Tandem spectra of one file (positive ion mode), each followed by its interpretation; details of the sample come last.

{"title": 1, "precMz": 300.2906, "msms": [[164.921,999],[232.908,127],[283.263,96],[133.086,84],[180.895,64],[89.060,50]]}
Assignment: Tentative composition C18H38NO2+. Much of the strong signal is not assigned to this ion. The spectrum may be mixed. tR 1990 s. Energy setting: 27.5.

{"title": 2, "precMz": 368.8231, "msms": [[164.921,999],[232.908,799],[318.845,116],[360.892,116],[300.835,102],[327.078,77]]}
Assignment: Reads as inorganic or metal-containing ion. The spectrum may be mixed. tR 1990 s. Energy setting: 27.5.

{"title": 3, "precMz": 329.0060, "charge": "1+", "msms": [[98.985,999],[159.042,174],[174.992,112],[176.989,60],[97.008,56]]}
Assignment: Tentative composition C9H19Cl3O4P+. The selected precursor is its M+2 isotope peak. tR 1991 s. Energy setting: 27.5.

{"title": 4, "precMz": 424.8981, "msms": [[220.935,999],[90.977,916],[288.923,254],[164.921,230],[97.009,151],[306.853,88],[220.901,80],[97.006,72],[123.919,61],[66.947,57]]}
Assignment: Reads as inorganic or metal-containing ion. A better scan would help confirm this. tR 1992 s. Energy setting: 27.5.

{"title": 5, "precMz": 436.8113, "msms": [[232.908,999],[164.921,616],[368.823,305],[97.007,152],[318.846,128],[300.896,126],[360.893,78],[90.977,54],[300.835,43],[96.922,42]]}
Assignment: Reads as inorganic or metal-containing ion. The spectrum may be mixed. tR 1993 s. Energy setting: 27.5.

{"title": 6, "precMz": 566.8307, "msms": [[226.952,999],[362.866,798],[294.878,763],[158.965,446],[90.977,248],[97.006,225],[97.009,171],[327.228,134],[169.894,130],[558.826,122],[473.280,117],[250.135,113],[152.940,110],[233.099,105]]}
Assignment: Reads as inorganic or metal-containing ion. The spectrum may be mixed. tR 1993 s. Energy setting: 27.5.

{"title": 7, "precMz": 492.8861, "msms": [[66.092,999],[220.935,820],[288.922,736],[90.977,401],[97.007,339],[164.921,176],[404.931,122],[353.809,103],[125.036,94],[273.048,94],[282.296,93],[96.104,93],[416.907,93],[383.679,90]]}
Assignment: Reads as inorganic or metal-containing ion. tR 1995 s. Energy setting: 27.5.

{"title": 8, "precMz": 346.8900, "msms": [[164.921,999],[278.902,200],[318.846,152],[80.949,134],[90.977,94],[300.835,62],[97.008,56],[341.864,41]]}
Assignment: Reads as inorganic or metal-containing ion. The spectrum may be mixed. tR 1995 s. Energy setting: 27.5.

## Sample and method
Mass spectrometer: Thermo Q Exactive Orbitrap
Study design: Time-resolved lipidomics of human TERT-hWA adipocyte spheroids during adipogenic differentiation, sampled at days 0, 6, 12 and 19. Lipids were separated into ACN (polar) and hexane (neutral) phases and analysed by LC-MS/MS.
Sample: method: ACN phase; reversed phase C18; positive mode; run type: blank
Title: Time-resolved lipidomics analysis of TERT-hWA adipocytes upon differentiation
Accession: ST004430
